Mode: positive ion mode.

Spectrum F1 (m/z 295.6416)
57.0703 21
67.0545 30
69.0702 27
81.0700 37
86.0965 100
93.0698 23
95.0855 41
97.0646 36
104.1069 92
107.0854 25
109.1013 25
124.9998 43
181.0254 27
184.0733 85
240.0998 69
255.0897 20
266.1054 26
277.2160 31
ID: Fragments with one fitting formula: 95.0855 C7H11+, 93.0698 C7H9+, 86.0965 C5H12N+, 81.0700 C6H9+, 69.0702 C5H9+, 67.0545 C5H7+, 57.0703 C4H9+. Retention time: 4.8 min.

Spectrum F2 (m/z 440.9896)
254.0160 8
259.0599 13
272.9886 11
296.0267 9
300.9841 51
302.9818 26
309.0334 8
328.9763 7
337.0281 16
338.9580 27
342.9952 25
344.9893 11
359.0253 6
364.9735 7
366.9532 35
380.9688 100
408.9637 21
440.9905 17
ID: Precursor loses CH4O to 408.9637, C2H4O2 to 380.9688. Retention time: 4.8 min.

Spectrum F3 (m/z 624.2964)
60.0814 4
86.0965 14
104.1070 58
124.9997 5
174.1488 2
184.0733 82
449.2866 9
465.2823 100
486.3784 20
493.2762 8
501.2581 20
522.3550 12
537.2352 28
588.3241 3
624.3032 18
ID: Fragments with one fitting formula: 104.1070 C5H14NO+, 86.0965 C5H12N+. Possible markers: 104.1070 (choline). Retention time: 5.0 min.

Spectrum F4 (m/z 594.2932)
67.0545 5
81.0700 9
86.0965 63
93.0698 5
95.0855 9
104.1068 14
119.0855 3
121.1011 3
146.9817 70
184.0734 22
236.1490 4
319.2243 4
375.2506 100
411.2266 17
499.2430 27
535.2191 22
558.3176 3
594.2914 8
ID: Precursor loses C3H9N to 535.2191. Fragments with one fitting formula: 104.1068 C5H14NO+, 95.0855 C7H11+, 86.0965 C5H12N+, 81.0700 C6H9+, 67.0545 C5H7+. Retention time: 5.2 min.

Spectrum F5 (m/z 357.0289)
67.0546 26 C5H7+
79.0544 12 C6H7+
81.0699 20 C6H9+
93.0701 13 C7H9+
95.0854 13 C7H11+
105.0700 17 C8H9+
117.0702 13 C9H9+
119.0857 14 C9H11+
131.0855 14
133.1009 12
145.1012 14
251.0099 13 C12H8ClO4+
279.0420 30 C14H12ClO4+ loss of C2H3ClO
285.0397 13
293.0574 86 C15H14ClO4+ loss of CHClO
321.0518 29 C16H14ClO5+ loss of HCl
322.0608 25 C16H15ClO5+•
357.0294 100 C16H15Cl2O5+ (precursor)
ID: Tentative composition C16H15Cl2O5+. (p = 0.55). Retention time: 5.2 min.

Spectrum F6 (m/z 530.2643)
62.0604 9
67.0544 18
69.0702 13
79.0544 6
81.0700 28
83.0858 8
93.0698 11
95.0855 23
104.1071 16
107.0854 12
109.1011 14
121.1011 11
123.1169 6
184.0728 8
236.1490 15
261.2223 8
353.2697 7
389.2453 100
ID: Precursor loses C2H8NO4P to 389.2453. Fragments with one fitting formula: 109.1011 C8H13+, 107.0854 C8H11+, 104.1071 C5H14NO+, 95.0855 C7H11+, 93.0698 C7H9+, 83.0858 C6H11+, 81.0700 C6H9+, 79.0544 C6H7+, 69.0702 C5H9+, 67.0544 C5H7+, 62.0604 C2H8NO+. Possible markers: 104.1071 (choline). Ranked ion formulas (unconfirmed): C24H46KNO7P+ 0.27. Retention time: 5.3 min.

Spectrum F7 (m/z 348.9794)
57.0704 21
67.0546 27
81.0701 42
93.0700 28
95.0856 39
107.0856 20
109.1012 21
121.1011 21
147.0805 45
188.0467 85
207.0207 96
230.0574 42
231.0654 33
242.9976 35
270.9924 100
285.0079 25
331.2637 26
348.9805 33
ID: Fragments with one fitting formula: 109.1012 C8H13+, 107.0856 C8H11+, 95.0856 C7H11+, 93.0700 C7H9+, 81.0701 C6H9+, 67.0546 C5H7+, 57.0704 C4H9+. Retention time: 5.3 min.

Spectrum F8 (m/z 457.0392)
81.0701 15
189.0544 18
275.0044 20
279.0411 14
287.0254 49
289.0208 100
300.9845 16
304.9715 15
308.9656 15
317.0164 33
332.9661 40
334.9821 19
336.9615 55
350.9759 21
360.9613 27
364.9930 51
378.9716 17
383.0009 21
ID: Fragments with one fitting formula: 81.0701 C6H9+. Retention time: 5.4 min.

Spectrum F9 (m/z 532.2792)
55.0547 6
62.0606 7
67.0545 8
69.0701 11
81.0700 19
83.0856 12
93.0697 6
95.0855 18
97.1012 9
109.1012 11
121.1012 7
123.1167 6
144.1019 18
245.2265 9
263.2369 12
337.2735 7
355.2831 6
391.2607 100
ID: Precursor loses C2H8NO4P to 391.2607. Fragments with one fitting formula: 144.1019 C7H14NO2+, 109.1012 C8H13+, 97.1012 C7H13+, 95.0855 C7H11+, 93.0697 C7H9+, 83.0856 C6H11+, 81.0700 C6H9+, 69.0701 C5H9+, 67.0545 C5H7+, 55.0547 C4H7+. Ranked ion formulas (unconfirmed): C22H48NO9P2+ 0.09. Retention time: 5.5 min.

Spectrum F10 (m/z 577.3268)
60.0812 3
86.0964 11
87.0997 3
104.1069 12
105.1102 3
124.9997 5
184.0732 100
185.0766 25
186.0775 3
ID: Fragments with one fitting formula: 104.1069 C5H14NO+, 86.0964 C5H12N+. Retention time: 5.6 min.

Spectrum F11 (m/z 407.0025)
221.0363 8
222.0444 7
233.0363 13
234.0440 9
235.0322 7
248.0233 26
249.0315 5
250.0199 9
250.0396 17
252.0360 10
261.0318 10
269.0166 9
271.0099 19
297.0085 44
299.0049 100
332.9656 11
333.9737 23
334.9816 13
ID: Ranked ion formulas (unconfirmed): C10H14N2NaO10P2+ 0.36. Retention time: 5.7 min.

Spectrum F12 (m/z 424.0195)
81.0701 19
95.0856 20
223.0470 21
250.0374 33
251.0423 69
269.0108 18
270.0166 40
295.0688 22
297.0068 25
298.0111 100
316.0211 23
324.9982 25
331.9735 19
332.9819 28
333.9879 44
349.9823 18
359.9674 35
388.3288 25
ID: Fragments with one fitting formula: 95.0856 C7H11+, 81.0701 C6H9+. Retention time: 5.7 min.

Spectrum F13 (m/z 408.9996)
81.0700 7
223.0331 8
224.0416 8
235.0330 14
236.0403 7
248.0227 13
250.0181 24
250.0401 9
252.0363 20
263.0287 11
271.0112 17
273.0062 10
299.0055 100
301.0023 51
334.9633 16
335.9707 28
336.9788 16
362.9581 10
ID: Precursor loses C2H6O to 362.9581. Fragments with one fitting formula: 81.0700 C6H9+. Retention time: 5.8 min.

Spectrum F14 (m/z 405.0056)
220.0285 6
221.0362 8 C12H10ClO2+
222.0440 10
233.0363 14 C13H10ClO2+
234.0441 11 C13H11ClO2+•
248.0234 30 C13H9ClO3+•
250.0390 24 C13H11ClO3+•
261.0314 13 C14H10ClO3+
266.9974 7 C13H9Cl2O2+
269.0129 22 C13H11Cl2O2+
294.0654 6
294.9917 5 C14H9Cl2O3+
297.0079 100 C14H11Cl2O3+
323.9948 7
330.9686 10 C14H10Cl3O3+ loss of C3H6O2
331.9766 17 C14H11Cl3O3+•
332.9849 11 C14H12Cl3O3+ loss of C3H4O2
358.9633 7 C15H10Cl3O4+ loss of C2H6O
ID: Tentative composition C17H16Cl3O5+. (p = 0.79). Retention time: 5.8 min.

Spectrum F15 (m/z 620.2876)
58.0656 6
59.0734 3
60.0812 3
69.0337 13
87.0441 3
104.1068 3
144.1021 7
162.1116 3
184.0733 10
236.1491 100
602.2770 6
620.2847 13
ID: Fragments with one fitting formula: 144.1021 C7H14NO2+, 69.0337 C4H5O+, 58.0656 C3H8N+. Ranked ion formulas (unconfirmed): C32H46NO9S+ 0.27. Retention time: 5.8 min.

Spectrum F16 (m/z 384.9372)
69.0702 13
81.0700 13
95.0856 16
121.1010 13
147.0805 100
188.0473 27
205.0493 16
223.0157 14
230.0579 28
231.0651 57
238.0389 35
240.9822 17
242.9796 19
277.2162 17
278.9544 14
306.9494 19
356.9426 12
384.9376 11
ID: Precursor loses CO to 356.9426. Fragments with one fitting formula: 95.0856 C7H11+, 81.0700 C6H9+, 69.0702 C5H9+. Retention time: 5.9 min.

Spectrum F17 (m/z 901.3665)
53.0396 3
91.8683 11
184.0733 16 C9H12O4+•
195.0625 67 C8H12NaO4+
213.0729 12 C8H14NaO5+
270.3053 5
281.0992 100 C12H18NaO6+
299.1112 15
327.8665 6
367.1364 37 C16H24NaO8+
385.1453 10
419.1343 5 C21H23O9+
453.1730 13 C20H30NaO10+
471.1855 6 C22H31O11+
477.4996 5
539.2122 6 C26H35O12+
593.7870 6
ID: [M+Na]+ of C40H62O21, probably CC(O)CC(=O)OC(C)CC(=O)OC(C)CC(=O)OC(C)CC(=O)OC(C)CC(=O)OC(C)CC(=O)OC(C)CC(=O)OC(C)CC(=O)OC(C)CC(=O)OC(C)CC(=O)O. Class: Carboxylic acids and derivatives. (p = 0.75). Retention time: 5.9 min.
Ranked candidates for C40H62O21 [M+Na]+: CC(O)CC(=O)OC(C)CC(=O)OC(C)CC(=O)OC(C)CC(=O)OC(C)CC(=O)OC(C)CC(=O)OC(C)CC(=O)OC(C)CC(=O)OC(C)CC(=O)OC(C)CC(=O)O: 75% | none of these: 25%

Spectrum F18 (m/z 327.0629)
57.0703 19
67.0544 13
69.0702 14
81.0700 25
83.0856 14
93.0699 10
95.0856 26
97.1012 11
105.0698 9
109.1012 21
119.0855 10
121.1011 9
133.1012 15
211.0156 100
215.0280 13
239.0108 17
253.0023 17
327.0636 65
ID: Ranked ion formulas (unconfirmed): C14H16O7P+ 0.71; C15H16ClO6+ 0.24. If C14H16O7P+: peaks explained: 239.0108 C10H8O5P+, 211.0156 C9H8O4P+, 119.0855 C9H11+, 109.1012 C8H13+, 105.0698 C8H9+, 95.0856 C7H11+, 93.0699 C7H9+, 83.0856 C6H11+, 81.0700 C6H9+, 69.0702 C5H9+, 67.0544 C5H7+, 57.0703 C4H9+. Retention time: 6.0 min.

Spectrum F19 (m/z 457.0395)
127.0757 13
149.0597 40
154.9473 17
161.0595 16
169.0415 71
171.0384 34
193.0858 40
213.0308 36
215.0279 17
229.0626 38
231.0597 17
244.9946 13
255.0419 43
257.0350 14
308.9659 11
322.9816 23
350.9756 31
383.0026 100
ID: Fragments with one fitting formula: 127.0757 C7H11O2+. Retention time: 6.1 min.

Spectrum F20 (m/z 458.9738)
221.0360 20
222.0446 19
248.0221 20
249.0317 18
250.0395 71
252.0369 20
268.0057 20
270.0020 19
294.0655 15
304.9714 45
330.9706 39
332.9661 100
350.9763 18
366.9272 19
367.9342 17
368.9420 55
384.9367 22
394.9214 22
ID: Not annotated. Retention time: 6.4 min.

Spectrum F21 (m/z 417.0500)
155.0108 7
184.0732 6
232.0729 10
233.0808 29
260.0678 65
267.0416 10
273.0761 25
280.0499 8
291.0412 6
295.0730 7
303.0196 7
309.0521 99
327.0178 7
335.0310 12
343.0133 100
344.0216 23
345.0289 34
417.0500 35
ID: Ranked ion formulas (unconfirmed): C16H19O9P2+ 0.69; C18H19Cl2O7+ 0.24. If right, neutral C16H18O9P2, [M+H]+. If C16H19O9P2+: fragment formulas: 345.0289 C13H15O7P2+, 343.0133 C13H13O7P2+, 327.0178 C13H13O6P2+, 309.0521 C14H14O6P+, 295.0730 C14H16O5P+, 291.0412 C14H12O5P+, 273.0761 C15H13O5+, 267.0416 C12H12O5P+, 233.0808 C13H13O4+, 155.0108 C3H8O5P+. Retention time: 6.4 min.

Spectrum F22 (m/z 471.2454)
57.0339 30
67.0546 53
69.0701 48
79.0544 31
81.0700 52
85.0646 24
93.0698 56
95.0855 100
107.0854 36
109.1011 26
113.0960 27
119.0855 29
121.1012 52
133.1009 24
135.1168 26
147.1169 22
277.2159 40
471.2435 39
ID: Fragments with one fitting formula: 119.0855 C9H11+, 113.0960 C7H13O+, 109.1011 C8H13+, 107.0854 C8H11+, 95.0855 C7H11+, 93.0698 C7H9+, 85.0646 C5H9O+, 81.0700 C6H9+, 79.0544 C6H7+, 69.0701 C5H9+, 67.0546 C5H7+, 57.0339 C3H5O+. Ranked ion formulas (unconfirmed): C21H35N4O8+ 0.08. Retention time: 6.5 min.

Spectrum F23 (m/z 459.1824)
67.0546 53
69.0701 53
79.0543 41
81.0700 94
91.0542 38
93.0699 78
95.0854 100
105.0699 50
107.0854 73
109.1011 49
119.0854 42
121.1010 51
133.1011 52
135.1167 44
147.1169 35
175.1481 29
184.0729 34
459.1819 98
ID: Fragments with one fitting formula: 119.0854 C9H11+, 109.1011 C8H13+, 107.0854 C8H11+, 105.0699 C8H9+, 95.0854 C7H11+, 93.0699 C7H9+, 91.0542 C7H7+, 81.0700 C6H9+, 79.0543 C6H7+, 69.0701 C5H9+, 67.0546 C5H7+. Possible markers: 91.0542 (benzyl or tropylium). Ranked ion formulas (unconfirmed): C16H31N2O13+ 0.42. Retention time: 6.6 min.

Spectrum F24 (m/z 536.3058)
55.0548 4
73.0650 100 C4H9O+
79.0544 3
86.0964 4
91.0753 8 C4H11O2+
93.0698 3
119.0702 23 C5H11O3+
127.8925 3
145.1223 39 C8H17O2+
173.1171 20 C9H17O3+
184.0735 19 C9H12O4+•
191.1277 20 C9H19O4+
201.1122 18 C10H17O4+
209.1754 3
219.1213 12
258.9058 3
301.1649 10 C15H25O6+
319.1744 3
ID: Ion C25H46NO11+, likely [M+NH4]+ of C25H42O11; structure open. Another ion of the same compound would help confirm this. (p = 0.75). Retention time: 6.6 min.

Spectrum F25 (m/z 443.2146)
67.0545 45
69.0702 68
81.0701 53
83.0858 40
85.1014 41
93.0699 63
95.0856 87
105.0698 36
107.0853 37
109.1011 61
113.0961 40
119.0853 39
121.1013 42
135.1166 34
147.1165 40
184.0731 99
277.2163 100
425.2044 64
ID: Precursor loses H2O to 425.2044. Ranked ion formulas (unconfirmed): C22H32N2NaO6+ 0.58. If right, neutral C22H32N2O6, [M+Na]+. If C22H32N2NaO6+: main product ions: 425.2044 C22H30N2NaO5+, 277.2163 C18H29O2+, 184.0731 C10H11NNaO+, 119.0853 C9H11+, 113.0961 C7H13O+, 109.1011 C8H13+, 107.0853 C8H11+, 105.0698 C8H9+, 95.0856 C7H11+, 93.0699 C7H9+, 85.1014 C6H13+, 83.0858 C6H11+, 81.0701 C6H9+, 69.0702 C5H9+, 67.0545 C5H7+. Retention time: 6.7 min.

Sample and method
Source given for the study: environmental samples
Mass spectrometer: Q Exactive
Study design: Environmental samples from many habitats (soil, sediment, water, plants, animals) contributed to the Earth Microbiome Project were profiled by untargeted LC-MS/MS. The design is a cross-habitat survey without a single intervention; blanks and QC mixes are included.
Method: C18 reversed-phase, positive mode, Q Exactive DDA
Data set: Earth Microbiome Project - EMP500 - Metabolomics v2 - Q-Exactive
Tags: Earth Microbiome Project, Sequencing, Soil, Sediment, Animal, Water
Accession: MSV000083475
